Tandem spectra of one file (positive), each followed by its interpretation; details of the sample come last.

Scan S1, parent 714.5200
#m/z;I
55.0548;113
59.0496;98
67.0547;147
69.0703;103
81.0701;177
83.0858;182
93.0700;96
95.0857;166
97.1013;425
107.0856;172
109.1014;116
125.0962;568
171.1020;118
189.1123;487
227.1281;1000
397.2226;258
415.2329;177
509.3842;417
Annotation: Tentative composition C39H72NO10+. Elutes at 353 s.
Peak assignments: 509.3842 C30H53O6+; 415.2329 C21H35O8+; 397.2226 C21H33O7+; 227.1281 C12H19O4+; 189.1123 C9H17O4+; 171.1020 C9H15O3+; 109.1014 C8H13+; 107.0856 C8H11+; 97.1013 C7H13+; 95.0857 C7H11+; 93.0700 C7H9+; 83.0858 C6H11+; 81.0701 C6H9+; 69.0703 C5H9+; 67.0547 C5H7+; 59.0496 C3H7O+; 55.0548 C4H7+

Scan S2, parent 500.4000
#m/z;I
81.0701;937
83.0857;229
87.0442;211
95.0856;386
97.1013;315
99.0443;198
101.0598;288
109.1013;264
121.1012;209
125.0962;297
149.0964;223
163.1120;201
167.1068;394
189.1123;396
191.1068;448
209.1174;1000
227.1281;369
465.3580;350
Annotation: Low-mass fragments fit 109.1013 C8H13+, 97.1013 C7H13+, 95.0856 C7H11+, 87.0442 C4H7O2+, 83.0857 C6H11+, 81.0701 C6H9+. No formula scored well. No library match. Elutes at 348 s.

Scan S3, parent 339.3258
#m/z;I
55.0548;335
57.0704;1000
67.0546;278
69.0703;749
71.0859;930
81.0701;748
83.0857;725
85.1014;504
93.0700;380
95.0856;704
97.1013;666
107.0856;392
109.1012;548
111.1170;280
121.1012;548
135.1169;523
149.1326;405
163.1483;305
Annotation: [M+H-H2O]+ of C22H44O3; a weak lead is 8-hydroxydocosanoic acid, CCCCCCCCCCCCCCC(O)CCCCCCC(=O)O or something close to it. Class: Fatty Acyls. Elutes at 346 s.
Peak assignments: 163.1483 C12H19+; 149.1326 C11H17+; 111.1170 C8H15+; 109.1012 C8H13+; 107.0856 C8H11+; 97.1013 C7H13+; 95.0856 C7H11+; 93.0700 C7H9+; 85.1014 C6H13+; 83.0857 C6H11+; 81.0701 C6H9+; 71.0859 C5H11+; 69.0703 C5H9+; 67.0546 C5H7+; 57.0704 C4H9+; 55.0548 C4H7+

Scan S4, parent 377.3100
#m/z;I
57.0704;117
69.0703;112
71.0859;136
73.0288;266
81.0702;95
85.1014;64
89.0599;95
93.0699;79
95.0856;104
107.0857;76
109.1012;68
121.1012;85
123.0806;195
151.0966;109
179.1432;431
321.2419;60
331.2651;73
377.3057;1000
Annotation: Low-mass fragments fit 109.1012 C8H13+, 107.0857 C8H11+, 95.0856 C7H11+, 93.0699 C7H9+, 89.0599 C4H9O2+, 85.1014 C6H13+, 81.0702 C6H9+, 73.0288 C3H5O2+, 71.0859 C5H11+, 69.0703 C5H9+, 57.0704 C4H9+. Commonly read as 89.0599 (polyethylene glycol unit), though other structures fit. Candidate ion formulas, none certain: C21H45O3S+ (score 0.23, explains 91%). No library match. Elutes at 346 s.

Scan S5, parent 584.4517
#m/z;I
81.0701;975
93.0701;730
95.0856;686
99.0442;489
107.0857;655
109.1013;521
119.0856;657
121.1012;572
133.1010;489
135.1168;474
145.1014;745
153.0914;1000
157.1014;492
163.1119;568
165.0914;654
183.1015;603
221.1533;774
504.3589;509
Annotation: Ion C33H62NO7+, likely [M+NH4]+ of C33H58O7; structure open. Elutes at 352 s.
Peak assignments: 221.1533 C14H21O2+; 183.1015 C10H15O3+; 165.0914 C10H13O2+; 163.1119 C11H15O+; 157.1014 C12H13+; 153.0914 C9H13O2+; 145.1014 C11H13+; 119.0856 C9H11+; 109.1013 C8H13+; 107.0857 C8H11+; 99.0442 C5H7O2+; 95.0856 C7H11+; 93.0701 C7H9+; 81.0701 C6H9+

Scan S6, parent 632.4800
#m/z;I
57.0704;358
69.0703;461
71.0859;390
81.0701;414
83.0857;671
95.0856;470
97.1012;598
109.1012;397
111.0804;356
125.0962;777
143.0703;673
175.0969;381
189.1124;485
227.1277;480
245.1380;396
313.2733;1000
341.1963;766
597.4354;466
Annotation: Low-mass fragments fit 109.1012 C8H13+, 97.1012 C7H13+, 95.0856 C7H11+, 83.0857 C6H11+, 81.0701 C6H9+, 71.0859 C5H11+, 69.0703 C5H9+, 57.0704 C4H9+. No formula scored well. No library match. Elutes at 352 s.

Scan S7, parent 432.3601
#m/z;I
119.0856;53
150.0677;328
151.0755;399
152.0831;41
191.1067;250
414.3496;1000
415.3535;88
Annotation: Neutral losses: H2O to 414.3496. Candidate ion formulas, none certain: C26H46N3O2+ (score 0.66, explains 98%). Top candidate: [M+H]+ of C26H45N3O2. Under C26H46N3O2+: fragment formulas: 414.3496 C26H44N3O+, 191.1067 C12H15O2+, 151.0755 C9H11O2+, 119.0856 C9H11+. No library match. Elutes at 351 s.

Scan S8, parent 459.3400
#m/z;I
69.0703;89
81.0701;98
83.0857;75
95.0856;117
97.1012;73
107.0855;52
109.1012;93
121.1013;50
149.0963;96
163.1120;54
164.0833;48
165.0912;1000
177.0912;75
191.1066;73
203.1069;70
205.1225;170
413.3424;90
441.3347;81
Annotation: Low-mass fragments fit 109.1012 C8H13+, 107.0855 C8H11+, 97.1012 C7H13+, 95.0856 C7H11+, 83.0857 C6H11+, 81.0701 C6H9+, 69.0703 C5H9+. No formula scored well. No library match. Elutes at 348 s.

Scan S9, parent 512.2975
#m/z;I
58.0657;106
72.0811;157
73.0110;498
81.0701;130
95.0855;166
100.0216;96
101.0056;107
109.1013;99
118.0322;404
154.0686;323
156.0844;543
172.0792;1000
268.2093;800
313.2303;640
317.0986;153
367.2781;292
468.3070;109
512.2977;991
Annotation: Neutral losses: CO2 to 468.3070. Low-mass fragments fit 109.1013 C8H13+, 95.0855 C7H11+, 81.0701 C6H9+, 72.0811 C4H10N+, 58.0657 C3H8N+. No formula scored well. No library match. Elutes at 350 s.

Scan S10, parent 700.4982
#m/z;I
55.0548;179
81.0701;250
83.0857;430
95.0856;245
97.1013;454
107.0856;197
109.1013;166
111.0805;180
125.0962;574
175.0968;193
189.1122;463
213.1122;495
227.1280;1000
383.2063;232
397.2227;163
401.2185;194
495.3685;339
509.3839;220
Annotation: Tentative composition C38H70NO10+. Elutes at 351 s.
Peak assignments: 509.3839 C30H53O6+; 495.3685 C29H51O6+; 401.2185 C20H33O8+; 397.2227 C21H33O7+; 383.2063 C20H31O7+; 227.1280 C12H19O4+; 213.1122 C11H17O4+; 189.1122 C9H17O4+; 175.0968 C8H15O4+; 111.0805 C7H11O+; 109.1013 C8H13+; 107.0856 C8H11+; 97.1013 C7H13+; 95.0856 C7H11+; 83.0857 C6H11+; 81.0701 C6H9+; 55.0548 C4H7+

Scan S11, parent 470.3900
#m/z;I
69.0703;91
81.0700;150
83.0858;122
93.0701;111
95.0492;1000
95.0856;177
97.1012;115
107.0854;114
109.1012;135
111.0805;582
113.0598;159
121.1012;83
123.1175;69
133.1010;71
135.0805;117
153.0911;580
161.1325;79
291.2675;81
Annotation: Low-mass fragments fit 161.1325 C12H17+, 123.1175 C9H15+, 109.1012 C8H13+, 107.0854 C8H11+, 97.1012 C7H13+, 95.0856 C7H11+, 93.0701 C7H9+, 83.0858 C6H11+, 81.0700 C6H9+, 69.0703 C5H9+. No formula scored well. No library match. Elutes at 351 s.

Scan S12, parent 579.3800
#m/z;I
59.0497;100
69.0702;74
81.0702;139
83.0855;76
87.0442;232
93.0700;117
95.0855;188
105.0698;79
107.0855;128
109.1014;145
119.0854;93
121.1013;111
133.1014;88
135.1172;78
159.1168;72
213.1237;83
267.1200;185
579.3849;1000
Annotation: Low-mass fragments fit 159.1168 C12H15+, 119.0854 C9H11+, 109.1014 C8H13+, 107.0855 C8H11+, 105.0698 C8H9+, 95.0855 C7H11+, 93.0700 C7H9+, 87.0442 C4H7O2+, 83.0855 C6H11+, 81.0702 C6H9+, 69.0702 C5H9+, 59.0497 C3H7O+. No formula scored well. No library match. Elutes at 347 s.

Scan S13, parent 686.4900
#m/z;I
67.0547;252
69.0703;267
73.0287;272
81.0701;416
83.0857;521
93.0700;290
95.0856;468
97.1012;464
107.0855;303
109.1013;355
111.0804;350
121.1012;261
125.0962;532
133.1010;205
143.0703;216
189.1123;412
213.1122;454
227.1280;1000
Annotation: Low-mass fragments fit 109.1013 C8H13+, 107.0855 C8H11+, 97.1012 C7H13+, 95.0856 C7H11+, 93.0700 C7H9+, 83.0857 C6H11+, 81.0701 C6H9+, 73.0287 C3H5O2+, 69.0703 C5H9+, 67.0547 C5H7+. Candidate ion formulas, none certain: C41H69NO5P+ (score 0.14, explains 100%). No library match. Elutes at 349 s.

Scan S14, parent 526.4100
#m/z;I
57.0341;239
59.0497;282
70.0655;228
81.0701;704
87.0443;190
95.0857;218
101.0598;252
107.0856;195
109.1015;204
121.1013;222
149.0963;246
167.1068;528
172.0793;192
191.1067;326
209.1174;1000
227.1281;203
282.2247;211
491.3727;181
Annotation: Tentative composition C30H56NO6+. Elutes at 352 s.
Peak assignments: 491.3727 C30H51O5+; 227.1281 C12H19O4+; 209.1174 C12H17O3+; 191.1067 C12H15O2+; 167.1068 C10H15O2+; 149.0963 C10H13O+; 109.1015 C8H13+; 107.0856 C8H11+; 101.0598 C5H9O2+; 95.0857 C7H11+; 87.0443 C4H7O2+; 81.0701 C6H9+; 59.0497 C3H7O+; 57.0341 C3H5O+

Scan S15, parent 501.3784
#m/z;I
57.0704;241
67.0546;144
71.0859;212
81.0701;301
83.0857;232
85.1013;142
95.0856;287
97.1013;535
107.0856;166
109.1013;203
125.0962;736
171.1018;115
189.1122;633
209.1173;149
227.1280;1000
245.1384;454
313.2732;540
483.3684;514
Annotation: Tentative composition C28H53O7+. Elutes at 347 s.
Peak assignments: 483.3684 C28H51O6+; 313.2732 C19H37O3+; 245.1384 C12H21O5+; 227.1280 C12H19O4+; 209.1173 C12H17O3+; 189.1122 C9H17O4+; 171.1018 C9H15O3+; 109.1013 C8H13+; 107.0856 C8H11+; 97.1013 C7H13+; 95.0856 C7H11+; 85.1013 C6H13+; 83.0857 C6H11+; 81.0701 C6H9+; 71.0859 C5H11+; 67.0546 C5H7+; 57.0704 C4H9+

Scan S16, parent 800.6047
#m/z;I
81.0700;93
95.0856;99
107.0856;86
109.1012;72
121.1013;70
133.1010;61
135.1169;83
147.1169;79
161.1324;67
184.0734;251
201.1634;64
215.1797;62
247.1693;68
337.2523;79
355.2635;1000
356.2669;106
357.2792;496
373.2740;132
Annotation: [M+NH4]+ of C48H78O8; a weak lead is CC(CCC(=O)O)C1CCC2C3C(O)CC4CC(OC(=O)CCC(C)C5CCC6C7C(O)CC8CC(O)CCC8(C)C7CC(O)C56C)CCC4(C)C3CCC12C or something close to it. Class: Steroids and steroid derivatives. Elutes at 347 s.
Peak assignments: 373.2740 C24H37O3+; 357.2792 C24H37O2+; 355.2635 C24H35O2+; 337.2523 C24H33O+; 247.1693 C16H23O2+; 215.1797 C16H23+; 201.1634 C15H21+; 184.0734 C9H12O4+•; 161.1324 C12H17+; 147.1169 C11H15+; 109.1012 C8H13+; 107.0856 C8H11+; 95.0856 C7H11+; 81.0700 C6H9+
Candidates for C48H78O8 [M+NH4]+, with the chance of each: 20% CC(CCC(=O)O)C1CCC2C3C(O)CC4CC(OC(=O)CCC(C)C5CCC6C7C(O)CC8CC(O)CCC8(C)C7CC(O)C56C)CCC4(C)C3CCC12C; 11% CC(CCC(=O)OC1CCC2(C)C(C1)CC(O)C1C2CC(O)C2(C)C(C(C)CCC(=O)O)CCC12)C1CCC2C3C(O)CC4CC(O)CCC4(C)C3CCC12C; 5% CC(CCC(=O)OC1CCC2(C)C(C1)CC(O)C1C2CC(O)C2(C)C(C(C)CCC(=O)O)CCC12)C1CCC2C3CCC4CC(O)CCC4(C)C3CC(O)C12C; 64% none of these

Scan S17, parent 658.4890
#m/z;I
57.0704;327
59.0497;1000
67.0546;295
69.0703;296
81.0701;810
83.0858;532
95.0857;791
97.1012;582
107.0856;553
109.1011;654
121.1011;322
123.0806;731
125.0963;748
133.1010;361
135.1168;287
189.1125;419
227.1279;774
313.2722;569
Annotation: Ion C36H68NO9+, likely [M+NH4]+ of C36H64O9; structure open. This scan alone may not settle the call. Elutes at 354 s.
Peak assignments: 313.2722 C19H37O3+; 227.1279 C12H19O4+; 189.1125 C9H17O4+; 123.0806 C8H11O+; 109.1011 C8H13+; 107.0856 C8H11+; 97.1012 C7H13+; 95.0857 C7H11+; 83.0858 C6H11+; 81.0701 C6H9+; 69.0703 C5H9+; 67.0546 C5H7+; 59.0497 C3H7O+; 57.0704 C4H9+

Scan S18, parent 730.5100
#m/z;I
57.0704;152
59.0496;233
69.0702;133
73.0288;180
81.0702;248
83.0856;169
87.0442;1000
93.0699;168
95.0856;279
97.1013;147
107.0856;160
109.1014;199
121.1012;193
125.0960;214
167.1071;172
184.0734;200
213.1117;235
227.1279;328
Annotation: Tentative composition C39H72NO11+. Elutes at 350 s.
Peak assignments: 227.1279 C12H19O4+; 213.1117 C11H17O4+; 184.0734 C9H12O4+•; 167.1071 C10H15O2+; 109.1014 C8H13+; 107.0856 C8H11+; 97.1013 C7H13+; 95.0856 C7H11+; 93.0699 C7H9+; 87.0442 C4H7O2+; 83.0856 C6H11+; 81.0702 C6H9+; 73.0288 C3H5O2+; 69.0702 C5H9+; 59.0496 C3H7O+; 57.0704 C4H9+

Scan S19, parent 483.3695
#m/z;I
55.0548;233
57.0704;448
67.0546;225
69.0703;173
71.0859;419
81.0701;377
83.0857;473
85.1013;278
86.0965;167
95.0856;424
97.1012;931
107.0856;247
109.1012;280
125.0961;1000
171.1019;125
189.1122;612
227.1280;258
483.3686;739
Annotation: Low-mass fragments fit 109.1012 C8H13+, 107.0856 C8H11+, 97.1012 C7H13+, 95.0856 C7H11+, 86.0965 C5H12N+, 85.1013 C6H13+, 83.0857 C6H11+, 81.0701 C6H9+, 71.0859 C5H11+, 69.0703 C5H9+, 67.0546 C5H7+, 57.0704 C4H9+, 55.0548 C4H7+. Commonly read as 86.0965 (leucine or isoleucine immonium), though other structures fit. No formula scored well. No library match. Elutes at 346 s.

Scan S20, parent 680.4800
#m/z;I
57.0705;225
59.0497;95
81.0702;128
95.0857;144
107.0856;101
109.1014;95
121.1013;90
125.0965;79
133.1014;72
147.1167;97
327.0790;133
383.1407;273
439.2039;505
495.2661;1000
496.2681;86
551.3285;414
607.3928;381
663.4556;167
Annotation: [M+NH4]+ of C42H63O4P, probably Tris(2,4-di-tert-butylphenyl)phosphate, CC(C)(C)c1ccc(OP(=O)(Oc2ccc(C(C)(C)C)cc2C(C)(C)C)Oc2ccc(C(C)(C)C)cc2C(C)(C)C)c(C(C)(C)C)c1. Elutes at 353 s.
Peak assignments: 663.4556 C42H64O4P+; 607.3928 C38H56O4P+; 551.3285 C34H48O4P+; 495.2661 C30H40O4P+; 439.2039 C26H32O4P+; 383.1407 C22H24O4P+; 147.1167 C11H15+; 109.1014 C8H13+; 107.0856 C8H11+; 95.0857 C7H11+; 81.0702 C6H9+; 59.0497 C3H7O+; 57.0705 C4H9+ (*C(C)(C)C)
Candidates for C42H63O4P [M+NH4]+, with the chance of each: 80% Tris(2,4-di-tert-butylphenyl)phosphate, CC(C)(C)c1ccc(OP(=O)(Oc2ccc(C(C)(C)C)cc2C(C)(C)C)Oc2ccc(C(C)(C)C)cc2C(C)(C)C)c(C(C)(C)C)c1; 20% none of these

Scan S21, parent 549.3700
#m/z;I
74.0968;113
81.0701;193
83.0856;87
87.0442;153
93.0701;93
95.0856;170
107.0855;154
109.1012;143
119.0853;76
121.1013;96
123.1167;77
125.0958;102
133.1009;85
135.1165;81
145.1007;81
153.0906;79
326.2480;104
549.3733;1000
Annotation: Low-mass fragments fit 145.1007 C11H13+, 123.1167 C9H15+, 119.0853 C9H11+, 109.1012 C8H13+, 107.0855 C8H11+, 95.0856 C7H11+, 93.0701 C7H9+, 87.0442 C4H7O2+, 83.0856 C6H11+, 81.0701 C6H9+, 74.0968 C4H12N+. Candidate ion formulas, none certain: C34H49N2O4+ (score 0.10, explains 100%). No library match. Elutes at 349 s.

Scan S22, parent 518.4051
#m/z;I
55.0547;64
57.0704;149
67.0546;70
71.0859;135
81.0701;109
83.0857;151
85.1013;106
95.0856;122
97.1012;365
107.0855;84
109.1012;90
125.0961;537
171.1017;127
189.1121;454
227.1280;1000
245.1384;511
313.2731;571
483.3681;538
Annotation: Tentative composition C28H56NO7+. Elutes at 347 s.
Peak assignments: 483.3681 C28H51O6+; 313.2731 C19H37O3+; 245.1384 C12H21O5+; 227.1280 C12H19O4+; 189.1121 C9H17O4+; 171.1017 C9H15O3+; 109.1012 C8H13+; 107.0855 C8H11+; 97.1012 C7H13+; 95.0856 C7H11+; 85.1013 C6H13+; 83.0857 C6H11+; 81.0701 C6H9+; 71.0859 C5H11+; 67.0546 C5H7+; 57.0704 C4H9+; 55.0547 C4H7+

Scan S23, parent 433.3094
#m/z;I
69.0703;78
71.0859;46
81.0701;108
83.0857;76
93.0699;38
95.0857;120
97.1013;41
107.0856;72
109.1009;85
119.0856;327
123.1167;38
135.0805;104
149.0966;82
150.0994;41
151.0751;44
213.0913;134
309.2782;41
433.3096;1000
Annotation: Candidate ion formulas, none certain: C30H41O2+ (score 0.65, explains 96%). Under C30H41O2+: fragment formulas: 213.0913 C14H13O2+, 151.0751 C9H11O2+, 149.0966 C10H13O+, 135.0805 C9H11O+, 123.1167 C9H15+, 119.0856 C9H11+, 109.1009 C8H13+, 107.0856 C8H11+, 97.1013 C7H13+, 95.0857 C7H11+, 93.0699 C7H9+, 83.0857 C6H11+, 81.0701 C6H9+, 71.0859 C5H11+, 69.0703 C5H9+. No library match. Elutes at 348 s.

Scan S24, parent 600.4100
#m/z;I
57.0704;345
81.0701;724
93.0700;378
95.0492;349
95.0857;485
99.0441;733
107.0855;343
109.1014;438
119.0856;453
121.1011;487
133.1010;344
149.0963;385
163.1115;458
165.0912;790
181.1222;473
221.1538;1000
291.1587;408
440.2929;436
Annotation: Low-mass fragments fit 119.0856 C9H11+, 109.1014 C8H13+, 107.0855 C8H11+, 95.0857 C7H11+, 93.0700 C7H9+, 81.0701 C6H9+, 57.0704 C4H9+. Candidate ion formulas, none certain: C32H58NO9+ (score 0.38, explains 95%). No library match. Elutes at 351 s.

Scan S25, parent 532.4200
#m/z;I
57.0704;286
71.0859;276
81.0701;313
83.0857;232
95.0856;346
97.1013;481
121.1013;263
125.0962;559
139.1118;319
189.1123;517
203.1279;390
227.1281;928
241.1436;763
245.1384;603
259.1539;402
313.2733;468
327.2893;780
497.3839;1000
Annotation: Tentative composition C29H58NO7+. Elutes at 351 s.
Peak assignments: 497.3839 C29H53O6+; 327.2893 C20H39O3+; 313.2733 C19H37O3+; 259.1539 C13H23O5+; 245.1384 C12H21O5+; 241.1436 C13H21O4+; 227.1281 C12H19O4+; 203.1279 C10H19O4+; 189.1123 C9H17O4+; 139.1118 C9H15O+; 97.1013 C7H13+; 95.0856 C7H11+; 83.0857 C6H11+; 81.0701 C6H9+; 71.0859 C5H11+; 57.0704 C4H9+

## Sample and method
Species: Homo sapiens
MS platform: Q Exactive
Study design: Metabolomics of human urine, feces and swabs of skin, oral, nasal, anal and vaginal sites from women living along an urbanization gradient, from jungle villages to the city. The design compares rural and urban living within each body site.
Material: feces
Clinical group: healthy
Extract: ethanol-water (9:1)
Method: C18 positive ESI, Q Exactive
Data set: Amerindians UrbanizationGradient
Keywords: feces, urine, skin, urban
